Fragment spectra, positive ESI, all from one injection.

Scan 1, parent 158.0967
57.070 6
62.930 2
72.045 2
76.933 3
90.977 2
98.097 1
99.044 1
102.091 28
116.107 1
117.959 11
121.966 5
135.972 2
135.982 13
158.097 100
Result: Likely inorganic or metal-containing ion. This scan alone may not settle the call. Estimated probability 0.73. Retention time: 9.5 min.

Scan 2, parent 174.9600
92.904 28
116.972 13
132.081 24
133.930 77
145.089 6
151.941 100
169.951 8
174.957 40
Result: Likely inorganic or metal-containing ion. This scan alone may not settle the call. Estimated probability 0.78. Retention time: 9.7 min.

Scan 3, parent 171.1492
55.055 5 "C4H7+ (C5H12N2O lost)"
72.045 54 "C3H6NO+ (C6H13N lost)"
83.086 14 "C6H11+ (C3H8N2O lost)"
89.071 80 "C3H9N2O+ (C6H10 lost)"
92.049 4 "C6H6N+ (C3H13NO lost)"
93.057 4
130.061 8
171.149 100 "C9H19N2O+ precursor"
Result: Likely formula C9H18N2O ([M+H]+, ion C9H19N2O+). Estimated probability 0.89. Retention time: 9.5 min.
Possible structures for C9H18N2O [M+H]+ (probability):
- 3-Cyclohexyl-1,1-dimethylurea, CN(C)C(=O)NC1CCCCC1, p=0.28
- none of these, p=0.72

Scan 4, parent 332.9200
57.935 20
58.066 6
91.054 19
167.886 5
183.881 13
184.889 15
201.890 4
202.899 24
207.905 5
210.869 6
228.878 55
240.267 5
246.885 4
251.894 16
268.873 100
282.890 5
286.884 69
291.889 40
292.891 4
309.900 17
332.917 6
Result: Likely inorganic or metal-containing ion. Estimated probability 0.80. Retention time: 9.7 min.

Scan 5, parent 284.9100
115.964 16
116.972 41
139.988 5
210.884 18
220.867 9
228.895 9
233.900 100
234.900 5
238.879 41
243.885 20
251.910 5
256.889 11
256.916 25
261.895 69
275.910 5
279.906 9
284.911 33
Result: Likely inorganic or metal-containing ion. Estimated probability 0.80. Retention time: 9.6 min.

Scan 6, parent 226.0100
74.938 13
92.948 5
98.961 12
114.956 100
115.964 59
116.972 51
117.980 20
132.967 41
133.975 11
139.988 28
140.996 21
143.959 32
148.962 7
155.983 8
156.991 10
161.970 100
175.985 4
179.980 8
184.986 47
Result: Likely inorganic or metal-containing ion. Estimated probability 0.80. Retention time: 9.7 min.

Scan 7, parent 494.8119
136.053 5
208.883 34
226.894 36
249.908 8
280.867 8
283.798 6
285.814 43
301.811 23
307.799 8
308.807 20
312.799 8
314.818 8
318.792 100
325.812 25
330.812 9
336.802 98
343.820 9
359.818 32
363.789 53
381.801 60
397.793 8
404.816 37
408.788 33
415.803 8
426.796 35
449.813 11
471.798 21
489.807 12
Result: Likely inorganic or metal-containing ion. Estimated probability 0.80. Retention time: 9.6 min.

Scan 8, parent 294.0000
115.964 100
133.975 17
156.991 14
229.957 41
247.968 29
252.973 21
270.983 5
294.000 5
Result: Likely inorganic or metal-containing ion. Estimated probability 0.80. Retention time: 9.6 min.

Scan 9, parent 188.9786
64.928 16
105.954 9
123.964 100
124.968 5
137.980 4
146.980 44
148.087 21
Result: Likely inorganic or metal-containing ion. Estimated probability 0.80. Retention time: 9.5 min.

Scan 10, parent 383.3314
81.070 6 "C6H9+"
95.086 13 "C7H11+"
97.101 5 "C7H13+"
109.101 5 "C8H13+"
121.065 100 "C8H9O+"
122.069 5
147.081 14 "C10H11O+"
Result: Likely formula C27H42O ([M+H]+, ion C27H43O+). This scan alone may not settle the call. Estimated probability 0.71. Retention time: 9.6 min.
Possible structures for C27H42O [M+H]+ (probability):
- 3,5-cholestadien-7-one, CC(C)CCCC(C)C1CCC2C3C(=O)C=C4C=CCCC4(C)C3CCC12C, p=0.17
- CC(C)CCCC(C)C1CCC2C3=CC=C4CC(=O)CCC4(C)C3CCC21C, p=0.14
- none of these, p=0.69

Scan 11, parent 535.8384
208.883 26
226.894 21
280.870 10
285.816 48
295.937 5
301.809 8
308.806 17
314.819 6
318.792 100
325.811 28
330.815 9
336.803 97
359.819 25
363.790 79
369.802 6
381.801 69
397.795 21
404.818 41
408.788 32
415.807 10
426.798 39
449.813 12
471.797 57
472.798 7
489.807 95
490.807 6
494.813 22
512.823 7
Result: Likely inorganic or metal-containing ion. Estimated probability 0.80. Retention time: 9.5 min.

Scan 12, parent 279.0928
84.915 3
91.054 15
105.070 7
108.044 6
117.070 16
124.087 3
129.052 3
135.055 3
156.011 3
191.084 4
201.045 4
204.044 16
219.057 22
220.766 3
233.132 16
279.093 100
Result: The ion is C18H16OP+. This scan alone may not settle the call. Retention time: 9.5 min.

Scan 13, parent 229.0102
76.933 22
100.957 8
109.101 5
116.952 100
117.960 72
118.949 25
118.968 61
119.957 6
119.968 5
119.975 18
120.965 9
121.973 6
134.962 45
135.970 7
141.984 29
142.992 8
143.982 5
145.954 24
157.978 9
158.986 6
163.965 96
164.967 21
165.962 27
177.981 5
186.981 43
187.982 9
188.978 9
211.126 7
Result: Likely inorganic or metal-containing ion. Estimated probability 0.80. Retention time: 9.6 min.

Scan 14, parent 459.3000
57.070 10 "C4H9+"
58.014 5
115.964 12
117.960 10
135.971 7
196.935 5
235.052 63 "C12H12O3P+"
253.028 6
291.114 70 "C16H20O3P+ (C12H24 lost)"
347.177 100 "C20H28O3P+ (C8H16 lost)"
348.178 8
403.238 11 "C24H36O3P+ (C4H8 lost)"
417.906 6
Result: Likely formula C28H43O3P ([M+H]+, ion C28H44O3P+). Estimated probability 0.89. Retention time: 9.7 min.
Possible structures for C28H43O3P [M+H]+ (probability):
- bis(2,4-ditert-butylphenyl) hydrogen phosphite, CC(C)(C)c1ccc(OP(O)Oc2ccc(C(C)(C)C)cc2C(C)(C)C)c(C(C)(C)C)c1, p=0.30
- bis(3,5-ditert-butylphenyl) hydrogen phosphite, CC(C)(C)c1cc(OP(O)Oc2cc(C(C)(C)C)cc(C(C)(C)C)c2)cc(C(C)(C)C)c1, p=0.03
- bis(3,4-ditert-butylphenyl) hydrogen phosphite, CC(C)(C)c1ccc(OP(O)Oc2ccc(C(C)(C)C)c(C(C)(C)C)c2)cc1C(C)(C)C, p=0.03
- none of these, p=0.64

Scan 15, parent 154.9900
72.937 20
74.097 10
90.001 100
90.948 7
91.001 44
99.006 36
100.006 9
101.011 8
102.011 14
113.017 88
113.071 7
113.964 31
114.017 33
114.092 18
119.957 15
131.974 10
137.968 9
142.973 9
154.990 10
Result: Reads as iron adduct ion (FeC4H7N2O+). Estimated probability 0.91. Retention time: 9.6 min.

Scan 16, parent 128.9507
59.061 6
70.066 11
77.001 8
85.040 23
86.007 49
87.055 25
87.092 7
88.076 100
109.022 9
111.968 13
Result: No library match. No confident formula. Retention time: 9.5 min.

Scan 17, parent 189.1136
64.928 2
105.953 2
106.905 2
107.061 11 "C6H7N2+ (C4H6N2 lost)"
108.056 9 "C5H6N3+ (C5H7N lost)"
118.950 11
119.957 4
120.965 8
123.964 35
124.968 14
136.959 2
143.981 4
146.981 13
147.092 3 "C9H11N2+ (CH2N2 lost)"
147.984 9
148.087 56 "C8H10N3+ (C2H3N lost)"
149.024 2
149.071 5
149.083 7 "C7H9N4+ (C3H4 lost)"
161.108 2
162.104 3 "C9H12N3+ (HCN lost)"
165.986 3
166.981 2
172.088 10 "C10H10N3+ (NH3 lost)"
173.083 8 "C9H9N4+ (CH4 lost)"
189.114 100 "C10H13N4+ precursor"
Result: The ion is C10H13N4+. This scan alone may not settle the call. Estimated probability 0.92. Retention time: 9.5 min.

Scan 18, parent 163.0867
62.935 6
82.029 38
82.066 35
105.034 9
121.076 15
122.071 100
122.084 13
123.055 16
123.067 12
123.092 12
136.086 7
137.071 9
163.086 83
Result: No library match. No confident formula. Mass differences fit C2H2O to 121.076. Retention time: 9.6 min.

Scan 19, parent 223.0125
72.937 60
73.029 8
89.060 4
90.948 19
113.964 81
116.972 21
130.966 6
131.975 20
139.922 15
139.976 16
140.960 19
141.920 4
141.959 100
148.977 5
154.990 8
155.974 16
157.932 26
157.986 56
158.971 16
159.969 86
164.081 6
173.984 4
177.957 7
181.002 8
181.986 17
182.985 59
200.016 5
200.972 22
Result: Likely inorganic or metal-containing ion. Estimated probability 0.80. Retention time: 9.7 min.

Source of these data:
Species: Mus musculus
Instrument: Q Exactive
Extract: methanol-water (4:1)
Method: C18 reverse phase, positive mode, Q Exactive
Strain: C57BL/6N
Material: serum
Data set: ONR Primary - plasma
